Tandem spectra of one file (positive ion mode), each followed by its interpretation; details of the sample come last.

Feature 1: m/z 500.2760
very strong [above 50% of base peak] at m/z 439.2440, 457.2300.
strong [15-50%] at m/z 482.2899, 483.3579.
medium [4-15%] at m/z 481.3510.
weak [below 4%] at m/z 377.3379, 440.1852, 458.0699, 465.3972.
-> Ion formula C23H44NNaO7P+; adduct and structure open. This scan alone may not settle the call. Retention time: 7.1 min.

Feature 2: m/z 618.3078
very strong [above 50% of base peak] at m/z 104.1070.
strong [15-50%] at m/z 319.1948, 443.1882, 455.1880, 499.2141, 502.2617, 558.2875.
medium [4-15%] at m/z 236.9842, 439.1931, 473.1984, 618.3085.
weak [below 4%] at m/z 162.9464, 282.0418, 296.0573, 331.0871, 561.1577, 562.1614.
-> Neutral losses: C2H4O2 to 558.2875. By mass alone: 104.1070 C5H14NO+. Often a marker: 104.1070 (choline); isomers are possible. No formula scored well. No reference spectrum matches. Retention time: 7.0 min.

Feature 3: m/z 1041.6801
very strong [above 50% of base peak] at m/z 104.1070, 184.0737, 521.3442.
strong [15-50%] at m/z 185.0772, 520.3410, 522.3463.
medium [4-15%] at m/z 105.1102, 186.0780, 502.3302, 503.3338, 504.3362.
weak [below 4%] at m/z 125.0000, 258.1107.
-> Best ion formula, uncertain: C52H101N2O14P2+. The selected precursor is its M+2 isotope peak. (p = 0.77). Retention time: 6.9 min.

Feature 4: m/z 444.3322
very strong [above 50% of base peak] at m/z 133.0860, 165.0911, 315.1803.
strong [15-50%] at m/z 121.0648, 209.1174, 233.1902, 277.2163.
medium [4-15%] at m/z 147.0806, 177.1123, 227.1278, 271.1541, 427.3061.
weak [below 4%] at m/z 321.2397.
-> Likely CC(C)(C)CC(C)(C)c1ccc(OCCOCCOCCOCCOCCO)cc1 (C24H42O6, [M+NH4]+). Class: Benzene and substituted derivatives. (p = 0.71). Retention time: 6.3 min.
Annotated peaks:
  121.0648: C8H9O+
  147.0806: C10H11O+
  165.0911: C10H13O2+
  209.1174: C12H17O3+
  227.1278: C12H19O4+
  233.1902: C16H25O+
  271.1541: C14H23O5+
  315.1803: C16H27O6+
  427.3061: C24H43O6+ (loss of NH3)
Structure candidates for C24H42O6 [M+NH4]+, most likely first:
  CC(C)(C)CC(C)(C)c1ccc(OCCOCCOCCOCCOCCO)cc1: 71%
  CCCCCC(C)(C)c1ccc(OCCOCCOCCOCCOCCO)cc1: 4%
  other: 25%

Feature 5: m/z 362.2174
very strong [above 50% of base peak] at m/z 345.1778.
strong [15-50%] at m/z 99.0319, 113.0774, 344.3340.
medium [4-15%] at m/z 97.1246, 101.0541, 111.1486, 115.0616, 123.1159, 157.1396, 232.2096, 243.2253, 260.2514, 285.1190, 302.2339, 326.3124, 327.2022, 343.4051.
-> Ion formula C17H32NO7+; adduct and structure open. This scan alone may not settle the call. Retention time: 7.1 min.

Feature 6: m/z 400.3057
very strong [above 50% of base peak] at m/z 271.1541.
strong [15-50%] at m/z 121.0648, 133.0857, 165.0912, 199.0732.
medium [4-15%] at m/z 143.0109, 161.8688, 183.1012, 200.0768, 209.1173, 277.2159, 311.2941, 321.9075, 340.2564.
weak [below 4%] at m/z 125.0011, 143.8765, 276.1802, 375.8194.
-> [M+NH4]+ of C22H38O5; best candidate, uncertain: Triton X-45(n=4), CC(C)(C)CC(C)(C)c1ccc(OCCOCCOCCOCCO)cc1. Class: Benzene and substituted derivatives. (p = 0.69). Retention time: 6.3 min.
Annotated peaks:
  121.0648: C8H9O+
  165.0912: C10H13O2+
  183.1012: C10H15O3+
  209.1173: C12H17O3+
  271.1541: C14H23O5+
  311.2941: C20H39O2+ (loss of C2H3NO3)
Structure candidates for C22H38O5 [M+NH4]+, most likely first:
  Triton X-45(n=4), CC(C)(C)CC(C)(C)c1ccc(OCCOCCOCCOCCO)cc1: 69%
  other: 31%

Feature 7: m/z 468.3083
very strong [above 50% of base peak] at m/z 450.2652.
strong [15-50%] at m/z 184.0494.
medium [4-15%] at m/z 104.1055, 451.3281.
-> Best ion formula, uncertain: C22H47NO7P+. Much of the strong signal is not assigned to this ion. Retention time: 6.4 min.

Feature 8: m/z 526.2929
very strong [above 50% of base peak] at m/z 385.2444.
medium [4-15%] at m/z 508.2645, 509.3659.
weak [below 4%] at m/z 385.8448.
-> Best ion formula, uncertain: C27H45NO7P+. This scan alone may not settle the call. Retention time: 6.6 min.

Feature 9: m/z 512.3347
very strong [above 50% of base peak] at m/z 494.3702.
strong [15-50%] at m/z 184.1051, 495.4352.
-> Best ion formula, uncertain: C24H51NO8P+. This scan alone may not settle the call. Much of the strong signal is not assigned to this ion. Retention time: 6.7 min.

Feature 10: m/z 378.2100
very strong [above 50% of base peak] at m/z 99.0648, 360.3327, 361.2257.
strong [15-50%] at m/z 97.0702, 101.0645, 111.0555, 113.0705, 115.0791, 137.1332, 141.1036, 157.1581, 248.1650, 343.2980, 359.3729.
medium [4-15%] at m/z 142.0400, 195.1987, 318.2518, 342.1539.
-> By mass alone: 137.1332 C10H17+, 113.0705 C5H9N2O+, 111.0555 C5H7N2O+. No formula scored well. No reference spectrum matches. Retention time: 7.0 min.

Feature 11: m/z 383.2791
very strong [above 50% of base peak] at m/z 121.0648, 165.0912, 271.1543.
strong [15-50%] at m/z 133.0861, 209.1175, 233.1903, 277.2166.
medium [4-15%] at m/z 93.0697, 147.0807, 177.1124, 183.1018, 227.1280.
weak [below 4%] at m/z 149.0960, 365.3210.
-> Likely Triton X-45(n=4), CC(C)(C)CC(C)(C)c1ccc(OCCOCCOCCOCCO)cc1 (C22H38O5, [M+H]+). Class: Benzene and substituted derivatives. (p = 0.75). Retention time: 6.3 min.
Annotated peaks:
  93.0697: C7H9+
  121.0648: C8H9O+
  147.0807: C10H11O+
  165.0912: C10H13O2+
  183.1018: C10H15O3+
  209.1175: C12H17O3+
  227.1280: C12H19O4+
  233.1903: C16H25O+
  271.1543: C14H23O5+
  277.2166: C18H29O2+
Structure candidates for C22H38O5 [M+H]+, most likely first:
  Triton X-45(n=4), CC(C)(C)CC(C)(C)c1ccc(OCCOCCOCCOCCO)cc1: 75%
  other: 25%

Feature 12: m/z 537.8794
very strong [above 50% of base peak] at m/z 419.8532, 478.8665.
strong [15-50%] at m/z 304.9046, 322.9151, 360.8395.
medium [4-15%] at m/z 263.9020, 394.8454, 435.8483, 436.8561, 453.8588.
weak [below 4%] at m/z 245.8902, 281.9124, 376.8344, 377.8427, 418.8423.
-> Likely inorganic or metal-containing ion. (p = 0.80). Retention time: 6.5 min.

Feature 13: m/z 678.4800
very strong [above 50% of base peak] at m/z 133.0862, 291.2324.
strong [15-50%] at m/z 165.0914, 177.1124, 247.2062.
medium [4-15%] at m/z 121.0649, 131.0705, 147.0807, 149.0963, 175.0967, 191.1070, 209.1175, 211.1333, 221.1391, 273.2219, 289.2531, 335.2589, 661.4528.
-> Tentatively CCCCCCCCCc1ccc(OCCOCCOCCOCCOCCOCCOCCOCCOCCOCCO)cc1 or a related isomer (C35H64O11, [M+NH4]+). Class: Phenol ethers. (p = 0.53). Retention time: 6.5 min.
Annotated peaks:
  121.0649: C8H9O+
  131.0705: C6H11O3+
  133.0862: C6H13O3+
  147.0807: C10H11O+
  149.0963: C10H13O+
  165.0914: C10H13O2+
  175.0967: C8H15O4+
  177.1124: C8H17O4+
  191.1070: C12H15O2+
  209.1175: C12H17O3+
  211.1333: C12H19O3+
  221.1391: C10H21O5+
  247.2062: C17H27O+
  273.2219: C19H29O+
  289.2531: C20H33O+
  291.2324: C19H31O2+
  335.2589: C21H35O3+
  661.4528: C35H65O11+ (loss of NH3)
Structure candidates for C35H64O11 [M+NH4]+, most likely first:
  CCCCCCCCCc1ccc(OCCOCCOCCOCCOCCOCCOCCOCCOCCOCCO)cc1: 34%
  CC(C)CC(C)CC(C)c1ccc(OCCOCCOCCOCCOCCOCCOCCOCCOCCOCCO)cc1: 6%
  CCC(C)CCC(CC)c1ccc(OCCOCCOCCOCCOCCOCCOCCOCCOCCOCCO)cc1: 6%
  CCCCCCC(C)(C)c1ccc(OCCOCCOCCOCCOCCOCCOCCOCCOCCOCCO)cc1: 4%
  CC(C)CCCCCCc1ccc(OCCOCCOCCOCCOCCOCCOCCOCCOCCOCCO)cc1: 3%
  other: 47%

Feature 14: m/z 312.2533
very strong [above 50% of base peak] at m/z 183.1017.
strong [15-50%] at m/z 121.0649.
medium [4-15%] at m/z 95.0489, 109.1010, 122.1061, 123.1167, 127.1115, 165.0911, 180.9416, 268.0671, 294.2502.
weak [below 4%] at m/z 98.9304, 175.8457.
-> Likely NP-40, CC(C)(C)CC(C)(C)c1ccc(OCCOCCO)cc1 (C18H30O3, [M+NH4]+). (p = 0.74). Retention time: 6.6 min.
Annotated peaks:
  95.0489: C6H7O+
  109.1010: C8H13+
  121.0649: C8H9O+
  123.1167: C9H15+
  127.1115: C8H15O+
  165.0911: C10H13O2+
  183.1017: C10H15O3+
Structure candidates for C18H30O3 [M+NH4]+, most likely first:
  NP-40, CC(C)(C)CC(C)(C)c1ccc(OCCOCCO)cc1: 74%
  other: 26%

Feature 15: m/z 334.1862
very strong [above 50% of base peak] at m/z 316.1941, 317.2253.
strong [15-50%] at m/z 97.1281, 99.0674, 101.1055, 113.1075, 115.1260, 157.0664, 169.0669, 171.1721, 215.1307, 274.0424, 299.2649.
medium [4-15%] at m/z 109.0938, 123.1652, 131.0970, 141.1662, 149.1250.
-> Ion formula C15H28NO7+; adduct and structure open. This scan alone may not settle the call. Much of the strong signal is not assigned to this ion. Retention time: 6.4 min.

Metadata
Source: Homo sapiens
Instrument: LTQ Velos ETD
Preparation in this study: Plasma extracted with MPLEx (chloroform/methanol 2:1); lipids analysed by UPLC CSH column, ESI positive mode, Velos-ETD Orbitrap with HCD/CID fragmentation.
Sample metadata: method: LC-MS/MS lipidomics, positive mode; material: blood plasma
Study: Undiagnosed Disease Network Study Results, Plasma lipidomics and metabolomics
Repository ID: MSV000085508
